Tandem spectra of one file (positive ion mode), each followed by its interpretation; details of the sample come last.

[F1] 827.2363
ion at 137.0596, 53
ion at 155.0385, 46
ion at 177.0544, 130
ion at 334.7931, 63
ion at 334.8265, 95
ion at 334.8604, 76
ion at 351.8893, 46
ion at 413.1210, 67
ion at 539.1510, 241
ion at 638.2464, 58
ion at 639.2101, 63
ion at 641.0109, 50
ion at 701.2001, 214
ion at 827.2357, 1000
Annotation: Tentative composition C38H44NaO19+. This ion alone may not settle the call. Eluted at 5.2 min.

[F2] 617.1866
ion at 127.0390, 219
ion at 137.0596, 42 = C8H9O2+
ion at 299.0910, 141 = C17H15O5+
ion at 311.0910, 1000 = C18H15O5+
ion at 315.0861, 126 = C17H15O6+
ion at 329.1015, 851 = C18H17O6+
ion at 413.1214, 48
ion at 455.1360, 44
ion at 473.1429, 51 = C24H25O10+ (C6H8O4 lost)
ion at 491.1567, 61
Annotation: C30H33O14+; most likely C30H32O14 as [M+H]+. No structure assigned. Eluted at 5.2 min.

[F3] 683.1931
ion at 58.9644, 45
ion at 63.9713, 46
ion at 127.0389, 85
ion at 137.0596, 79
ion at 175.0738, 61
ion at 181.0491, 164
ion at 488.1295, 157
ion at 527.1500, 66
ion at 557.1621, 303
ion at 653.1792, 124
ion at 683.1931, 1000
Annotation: By mass alone: 137.0596 C8H9O2+. Eluted at 5.2 min.

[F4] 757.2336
ion at 127.0390, 275
ion at 133.0284, 232 = C8H5O2+
ion at 145.0282, 50 = C9H5O2+
ion at 149.0596, 155 = C9H9O2+
ion at 165.0545, 112 = C9H9O3+
ion at 175.0388, 269 = C10H7O3+
ion at 177.0545, 438 = C10H9O3+
ion at 201.0544, 114 = C12H9O3+
ion at 293.0801, 78 = C18H13O4+
ion at 325.1066, 1000 = C19H17O5+
Annotation: Tentative composition C37H41O17+. This ion alone may not settle the call. Eluted at 5.2 min.

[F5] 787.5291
ion at 86.0969, 284 = C5H12N+
ion at 118.1227, 124 = C6H16NO+
ion at 157.0972, 456 = C7H13N2O2+
ion at 185.1284, 131 = C9H17N2O2+
ion at 201.1230, 155 = C9H17N2O3+
ion at 225.1593, 126 = C12H21N2O2+
ion at 226.1189, 143 = C10H16N3O3+
ion at 244.1285, 90 = C10H18N3O4+
ion at 253.1538, 85 = C13H21N2O3+
ion at 254.1500, 114 = C12H20N3O3+
ion at 270.1809, 256 = C13H24N3O3+
ion at 272.1601, 125 = C12H22N3O4+
ion at 322.1758, 165 = C16H24N3O4+
ion at 339.2025, 374 = C16H27N4O4+
ion at 357.2120, 195 = C15H33O9+
ion at 426.2325, 85 = C18H36NO10+
ion at 442.3024, 156 = C21H40N5O5+
ion at 452.2852, 134 = C21H42NO9+
ion at 470.2974, 224 = C22H40N5O6+
ion at 539.3198, 145 = C25H43N6O7+
ion at 557.3289, 104 = C25H45N6O8+
ion at 787.5273, 1000 = C37H71N8O10+ (precursor)
Annotation: C37H71N8O10+; most likely C37H70N8O10 as [M+H]+. No structure assigned. Eluted at 5.2 min.

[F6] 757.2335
ion at 58.0369, 45
ion at 127.0389, 331
ion at 133.0281, 278 = C8H5O2+
ion at 149.0597, 157 = C9H9O2+
ion at 161.0594, 67 = C10H9O2+
ion at 165.0546, 157 = C9H9O3+
ion at 168.9205, 43
ion at 175.0388, 356 = C10H7O3+
ion at 177.0546, 506 = C10H9O3+
ion at 191.0708, 67 = C11H11O3+
ion at 201.0552, 87 = C12H9O3+
ion at 221.7833, 43
ion at 229.0853, 47 = C14H13O3+
ion at 233.0602, 56 = C16H9O2+
ion at 311.8362, 49
ion at 325.1067, 1000 = C19H17O5+
ion at 357.3872, 46
ion at 470.7659, 47
ion at 550.6669, 47
ion at 569.6163, 49
ion at 706.5392, 55
ion at 714.4666, 46
Annotation: Tentative composition C37H41O17+. This ion alone may not settle the call. Eluted at 5.2 min.

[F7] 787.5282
ion at 86.0968, 225 = C5H12N+
ion at 118.1230, 137 = C6H16NO+
ion at 157.0965, 327 = C7H13N2O2+
ion at 185.1288, 154 = C9H17N2O2+
ion at 201.1231, 132 = C9H17N2O3+
ion at 253.1529, 158
ion at 254.1495, 97 = C12H20N3O3+
ion at 270.1801, 227 = C11H22N6O2+•
ion at 272.1604, 116 = C12H22N3O4+
ion at 318.2377, 98
ion at 322.1745, 154 = C14H22N6O3+•
ion at 339.2014, 306 = C15H31O8+
ion at 357.2125, 167
ion at 383.2280, 115
ion at 442.3022, 133
ion at 452.2861, 95
ion at 461.1066, 323
ion at 470.2951, 185 = C21H44NO10+
ion at 539.3215, 143 = C29H47O9+
ion at 557.3275, 120
ion at 747.4003, 116
ion at 787.5270, 1000 = C37H71N8O10+ (precursor)
Annotation: Tentative composition C37H71N8O10+. Eluted at 5.3 min.

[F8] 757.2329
ion at 127.0389, 566
ion at 133.0284, 347 = C8H5O2+
ion at 137.0596, 47 = C8H9O2+
ion at 149.0596, 243 = C9H9O2+
ion at 150.0676, 62
ion at 161.0595, 68 = C10H9O2+
ion at 165.0546, 175 = C9H9O3+
ion at 175.0389, 565 = C10H7O3+
ion at 177.0544, 455 = C10H9O3+
ion at 201.0544, 200 = C12H9O3+
ion at 233.0602, 46 = C16H9O2+
ion at 261.0547, 58 = C17H9O3+
ion at 265.0862, 64 = C17H13O3+
ion at 293.0790, 116
ion at 295.0958, 83 = C18H15O4+
ion at 307.0950, 74
ion at 325.1065, 1000 = C19H17O5+
Annotation: Tentative composition C37H41O17+. This ion alone may not settle the call. Eluted at 5.3 min.

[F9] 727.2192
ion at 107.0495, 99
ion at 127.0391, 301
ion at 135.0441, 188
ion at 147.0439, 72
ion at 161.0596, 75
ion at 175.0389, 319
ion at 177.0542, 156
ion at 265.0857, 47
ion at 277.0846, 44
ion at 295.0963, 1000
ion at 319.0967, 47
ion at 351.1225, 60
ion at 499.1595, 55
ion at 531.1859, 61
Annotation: By mass alone: 107.0495 C7H7O+. Tentative formulas, best first: C31H39N2O18+ (score 0.27, explains 87%); C34H40NaO16+ (score 0.15, explains 84%). Eluted at 5.3 min.

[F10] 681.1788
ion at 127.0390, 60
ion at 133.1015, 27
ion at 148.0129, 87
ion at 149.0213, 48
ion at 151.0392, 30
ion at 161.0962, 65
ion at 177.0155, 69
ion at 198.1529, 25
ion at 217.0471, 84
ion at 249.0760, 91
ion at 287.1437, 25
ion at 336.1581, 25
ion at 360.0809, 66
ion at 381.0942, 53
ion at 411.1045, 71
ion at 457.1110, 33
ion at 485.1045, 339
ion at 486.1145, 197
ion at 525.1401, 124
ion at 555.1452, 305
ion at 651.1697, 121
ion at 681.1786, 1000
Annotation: Neutral losses: CH2O to 651.1697. By mass alone: 133.1015 C10H13+. Eluted at 5.3 min.

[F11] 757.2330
ion at 127.0390, 565
ion at 133.0283, 307 = C8H5O2+
ion at 137.0596, 52 = C8H9O2+
ion at 149.0596, 283 = C9H9O2+
ion at 150.0671, 73
ion at 165.0544, 166 = C9H9O3+
ion at 175.0388, 529 = C10H7O3+
ion at 177.0545, 440 = C10H9O3+
ion at 201.0544, 208 = C12H9O3+
ion at 205.0494, 128 = C11H9O4+
ion at 233.0599, 47 = C16H9O2+
ion at 261.0554, 68 = C17H9O3+
ion at 265.0845, 71
ion at 293.0806, 128 = C18H13O4+
ion at 307.0955, 59 = C19H15O4+
ion at 325.1067, 1000 = C19H17O5+
Annotation: Tentative composition C37H41O17+. This ion alone may not settle the call. Eluted at 5.3 min.

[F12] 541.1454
ion at 127.0391, 98
ion at 243.0762, 105 = C13H11N2O3+
ion at 271.0710, 1000 = C14H11N2O4+
ion at 397.1027, 186 = C20H17N2O7+ (C6H8O4 lost)
ion at 415.1128, 152 = C20H19N2O8+ (C6H6O3 lost)
Annotation: C26H25N2O11+; most likely C26H24N2O11 as [M+H]+. No structure assigned. Eluted at 5.3 min.

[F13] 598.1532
ion at 292.0577, 1000 = C15H11NNaO4+
ion at 536.1521, 128 = C26H27NNaO10+ (CH2O3 lost)
ion at 598.1526, 550 = C27H29NNaO13+ (precursor)
Annotation: Tentative composition C27H29NNaO13+. This ion alone may not settle the call. Eluted at 5.3 min.

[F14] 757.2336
ion at 127.0390, 221
ion at 133.0282, 44 = C8H5O2+
ion at 135.0441, 66 = C8H7O2+
ion at 175.0379, 72
ion at 177.0541, 82 = C10H9O3+
ion at 191.0700, 215 = C11H11O3+
ion at 205.0494, 1000 = C11H9O4+
ion at 325.1068, 760 = C19H17O5+
ion at 334.7984, 47
ion at 334.8326, 75
ion at 334.8647, 56
ion at 461.1074, 43 = C22H21O11+
ion at 478.3108, 43
ion at 505.8295, 43
Annotation: Tentative composition C37H41O17+. This ion alone may not settle the call. Eluted at 5.3 min.

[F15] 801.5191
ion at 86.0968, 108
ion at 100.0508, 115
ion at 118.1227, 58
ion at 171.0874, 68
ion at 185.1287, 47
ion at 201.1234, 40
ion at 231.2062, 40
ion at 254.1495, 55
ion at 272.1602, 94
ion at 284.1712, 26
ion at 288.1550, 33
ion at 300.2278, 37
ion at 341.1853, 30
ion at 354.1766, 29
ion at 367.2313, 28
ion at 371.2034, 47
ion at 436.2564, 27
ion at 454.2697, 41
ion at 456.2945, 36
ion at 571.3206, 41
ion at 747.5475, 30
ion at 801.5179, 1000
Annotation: By mass alone: 171.0874 C6H11N4O2+, 118.1227 C6H16NO+, 100.0508 C3H6N3O+, 86.0968 C5H12N+. Eluted at 5.3 min.

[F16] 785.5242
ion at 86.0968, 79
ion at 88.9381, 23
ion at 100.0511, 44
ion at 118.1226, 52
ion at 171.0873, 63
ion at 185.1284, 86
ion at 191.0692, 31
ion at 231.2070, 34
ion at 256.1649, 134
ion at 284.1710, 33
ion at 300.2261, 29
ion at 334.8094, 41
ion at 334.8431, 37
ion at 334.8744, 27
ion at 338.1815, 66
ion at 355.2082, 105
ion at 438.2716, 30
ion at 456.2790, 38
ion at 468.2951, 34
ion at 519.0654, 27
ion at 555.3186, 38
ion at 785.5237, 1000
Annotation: By mass alone: 171.0873 C6H11N4O2+, 118.1226 C6H16NO+, 86.0968 C5H12N+. Eluted at 5.4 min.

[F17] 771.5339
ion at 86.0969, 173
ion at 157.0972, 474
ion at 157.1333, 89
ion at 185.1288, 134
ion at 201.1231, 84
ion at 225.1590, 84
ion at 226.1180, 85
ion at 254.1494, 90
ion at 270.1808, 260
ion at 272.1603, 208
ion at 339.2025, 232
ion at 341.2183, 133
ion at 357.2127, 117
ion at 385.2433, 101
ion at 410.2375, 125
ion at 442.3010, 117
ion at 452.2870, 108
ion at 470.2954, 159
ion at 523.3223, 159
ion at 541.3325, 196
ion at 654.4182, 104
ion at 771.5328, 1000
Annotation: By mass alone: 157.1333 C8H17N2O+, 157.0972 C7H13N2O2+. Eluted at 5.4 min.

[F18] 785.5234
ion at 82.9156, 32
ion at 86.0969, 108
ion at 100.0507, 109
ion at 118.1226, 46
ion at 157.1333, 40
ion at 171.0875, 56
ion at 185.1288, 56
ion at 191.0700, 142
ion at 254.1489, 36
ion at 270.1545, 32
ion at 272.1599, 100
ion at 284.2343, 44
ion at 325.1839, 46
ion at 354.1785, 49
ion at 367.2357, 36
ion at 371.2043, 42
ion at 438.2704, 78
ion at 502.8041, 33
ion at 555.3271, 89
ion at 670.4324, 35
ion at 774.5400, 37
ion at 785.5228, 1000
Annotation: By mass alone: 171.0875 C6H11N4O2+, 157.1333 C8H17N2O+, 118.1226 C6H16NO+, 100.0507 C3H6N3O+, 86.0969 C5H12N+. Eluted at 5.4 min.

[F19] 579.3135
ion at 86.0969, 61 = C5H12N+
ion at 127.0390, 196
ion at 147.0439, 1000 = C9H7O2+
ion at 183.1490, 65 = C10H19N2O+
ion at 240.1701, 45 = C12H22N3O2+
ion at 307.1394, 137
ion at 333.1554, 44
ion at 335.1345, 397 = C15H19N4O5+
ion at 402.2130, 68
ion at 403.1973, 57 = C20H27N4O5+ (C7H16N2O3 lost)
ion at 420.2236, 620 = C20H30N5O5+ (C7H13NO3 lost)
ion at 430.2081, 46 = C21H28N5O5+ (C6H15NO3 lost)
ion at 448.2186, 472 = C21H30N5O6+ (C6H13NO2 lost)
ion at 488.2857, 59 = C25H38N5O5+ (C2H5NO3 lost)
ion at 515.2974, 57 = C26H39N6O5+ (CH2O2 + H2O lost)
ion at 516.2817, 53 = C26H38N5O6+ (CH5NO2 lost)
ion at 533.3079, 259 = C26H41N6O6+ (CH2O2 lost)
ion at 543.2916, 47 = C27H39N6O6+ (2 H2O lost)
ion at 561.3026, 296 = C27H41N6O7+ (H2O lost)
Annotation: C27H43N6O8+; most likely C27H42N6O8 as [M+H]+. No structure assigned. Eluted at 5.4 min.

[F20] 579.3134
ion at 86.0970, 100 = C5H12N+
ion at 127.0389, 185
ion at 147.0440, 1000 = C9H7O2+
ion at 165.0542, 80 = C9H9O3+
ion at 167.0704, 562 = C9H11O3+
ion at 183.1489, 58 = C10H19N2O+
ion at 209.0814, 53
ion at 307.1393, 243
ion at 335.1347, 553 = C15H19N4O5+
ion at 339.1211, 62
ion at 351.1233, 343
ion at 351.1636, 64
ion at 403.1979, 56 = C20H27N4O5+ (C7H16N2O3 lost)
ion at 420.2234, 834 = C20H30N5O5+ (C7H13NO3 lost)
ion at 431.1901, 54
ion at 448.2195, 579 = C21H30N5O6+ (C6H13NO2 lost)
ion at 488.2846, 67
ion at 515.2979, 90 = C26H39N6O5+ (CH2O2 + H2O lost)
ion at 516.2827, 70 = C26H38N5O6+ (CH5NO2 lost)
ion at 533.3069, 294 = C26H41N6O6+ (CH2O2 lost)
ion at 543.2925, 55 = C27H39N6O6+ (2 H2O lost)
ion at 561.3008, 320
Annotation: C27H43N6O8+; most likely C27H42N6O8 as [M+H]+. No structure assigned. Eluted at 5.4 min.

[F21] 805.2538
ion at 109.0286, 159 = C6H5O2+
ion at 127.0391, 454
ion at 137.0598, 135 = C8H9O2+
ion at 151.0390, 979 = C8H7O3+
ion at 167.0701, 158 = C9H11O3+
ion at 177.0545, 1000 = C10H9O3+
ion at 179.0702, 411 = C10H11O3+
ion at 189.0542, 103 = C11H9O3+
ion at 195.0654, 333 = C10H11O4+
ion at 203.0702, 243 = C12H11O3+
ion at 205.0495, 153 = C11H9O4+
ion at 207.0654, 152 = C11H11O4+
ion at 221.0799, 107 = C12H13O4+
ion at 323.0919, 132 = C19H15O5+
ion at 325.1065, 347 = C19H17O5+
ion at 327.1231, 152 = C19H19O5+
ion at 337.1066, 109 = C20H17O5+
ion at 341.0998, 180 = C17H18NaO6+
ion at 355.1181, 288 = C20H19O6+
ion at 373.1273, 345 = C20H21O7+
ion at 481.1469, 104 = C24H26NaO9+
ion at 499.1606, 168 = C26H27O10+
Annotation: Tentative composition C36H46NaO19+. This ion alone may not settle the call. Eluted at 5.4 min.

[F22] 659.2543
ion at 109.0288, 54 = C6H5O2+
ion at 127.0391, 1000
ion at 131.0490, 74 = C9H7O+
ion at 151.0387, 210 = C8H7O3+
ion at 152.0424, 99
ion at 162.0673, 273 = C10H10O2+•
ion at 163.0389, 124 = C9H7O3+
ion at 163.0749, 128 = C10H11O2+
ion at 163.1117, 233 = C11H15O+
ion at 167.1065, 90 = C10H15O2+
ion at 169.0862, 68 = C9H13O3+
ion at 181.0495, 228 = C9H9O4+
ion at 181.1217, 75 = C11H17O2+
ion at 191.0336, 94 = C10H7O4+
ion at 191.1063, 299 = C12H15O2+
ion at 209.1171, 159 = C12H17O3+
ion at 225.0399, 55 = C10H9O6+
ion at 227.1277, 360 = C12H19O4+
ion at 321.0750, 106 = C19H13O5+
ion at 353.1026, 150 = C20H17O6+
ion at 353.1603, 59 = C18H25O7+
ion at 371.1126, 111
Annotation: Tentative composition C30H43O16+. Eluted at 5.4 min.

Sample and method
Source: Saponaria officinalis
Acquired on: Orbitrap Fusion
Setting: botanical garden, adult live plants
Material: stem
Study: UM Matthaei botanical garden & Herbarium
